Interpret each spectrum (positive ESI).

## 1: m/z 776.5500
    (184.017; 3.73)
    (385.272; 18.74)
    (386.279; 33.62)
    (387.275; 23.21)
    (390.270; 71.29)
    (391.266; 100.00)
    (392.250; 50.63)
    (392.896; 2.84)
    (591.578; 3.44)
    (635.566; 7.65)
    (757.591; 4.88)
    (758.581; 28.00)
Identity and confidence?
Tentative composition C45H77NO7P+. What was isolated is the M+2 isotope of that ion. Retention time: 41.5 min.

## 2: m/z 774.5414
    (184.043; 6.71)
    (385.291; 34.84)
    (390.289; 100.00)
    (633.557; 4.05) C44H73O2+
    (756.585; 12.85)
Annotation?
Composition C45H77NO7P+; not identified further. This scan alone may not settle the call. Confidence 0.95. Retention time: 42.2 min.

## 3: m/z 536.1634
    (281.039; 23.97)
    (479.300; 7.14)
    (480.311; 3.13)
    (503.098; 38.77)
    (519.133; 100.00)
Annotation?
Reads as siloxane background ion. This scan alone may not settle the call. Confidence 0.93. Retention time: 41.9 min.

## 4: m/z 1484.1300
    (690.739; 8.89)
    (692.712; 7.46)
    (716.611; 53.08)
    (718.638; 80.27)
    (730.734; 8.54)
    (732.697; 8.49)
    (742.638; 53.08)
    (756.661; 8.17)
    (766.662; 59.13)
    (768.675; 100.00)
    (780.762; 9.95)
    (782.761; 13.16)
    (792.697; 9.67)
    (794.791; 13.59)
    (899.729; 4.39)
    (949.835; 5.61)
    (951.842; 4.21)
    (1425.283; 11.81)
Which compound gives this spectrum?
Tentative composition C84H161N2O14P2+. This ion alone may not settle the call. Much of the strong signal is not assigned to this ion. Retention time: 42.1 min.

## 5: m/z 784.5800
    (184.023; 24.40) C7H6NO5+
    (599.564; 3.11)
    (600.550; 16.22) C43H70N+
    (601.555; 7.75)
    (723.640; 9.50)
    (724.562; 100.00) C42H79NO6P+
    (725.514; 46.92) C41H74O8P+
    (726.222; 2.51)
Which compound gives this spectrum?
Tentative composition C44H83NO8P+. This scan alone may not settle the call. Confidence 0.71. Retention time: 43.0 min.

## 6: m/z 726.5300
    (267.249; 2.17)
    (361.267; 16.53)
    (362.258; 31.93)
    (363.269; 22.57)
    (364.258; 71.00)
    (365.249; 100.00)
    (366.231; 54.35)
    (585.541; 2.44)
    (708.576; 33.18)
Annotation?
Tentative composition C41H75NO7P+. What was isolated is the M+2 isotope of that ion. Confidence 0.73. Retention time: 42.6 min.

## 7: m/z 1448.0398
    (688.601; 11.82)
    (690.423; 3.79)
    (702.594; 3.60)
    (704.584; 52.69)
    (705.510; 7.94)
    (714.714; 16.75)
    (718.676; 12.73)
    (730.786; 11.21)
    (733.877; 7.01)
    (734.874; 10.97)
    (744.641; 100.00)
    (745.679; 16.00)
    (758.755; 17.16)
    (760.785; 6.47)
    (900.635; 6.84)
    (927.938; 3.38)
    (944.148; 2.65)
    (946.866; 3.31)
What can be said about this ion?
Tentative composition C82H149N2O14P2+. This ion alone may not settle the call. Much of the strong signal is not assigned to this ion. Retention time: 42.9 min.

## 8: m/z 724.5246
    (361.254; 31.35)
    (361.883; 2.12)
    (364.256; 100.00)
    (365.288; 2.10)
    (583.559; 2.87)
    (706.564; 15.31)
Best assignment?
Composition C41H75NO7P+; not identified further. This scan alone may not settle the call. Much of the strong signal is not assigned to this ion. Retention time: 42.0 min.

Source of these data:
Organism or sample type: Homo sapiens
Mass spectrometer: LTQ Orbitrap Velos
Preparation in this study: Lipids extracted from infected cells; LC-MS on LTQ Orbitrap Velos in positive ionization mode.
Strain: 2B4
Time: 60 h post-infection
Method: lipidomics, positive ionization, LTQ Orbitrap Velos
Material: cells
Treatment: icSARS-CoV infection
Dose: MOI 5
Project: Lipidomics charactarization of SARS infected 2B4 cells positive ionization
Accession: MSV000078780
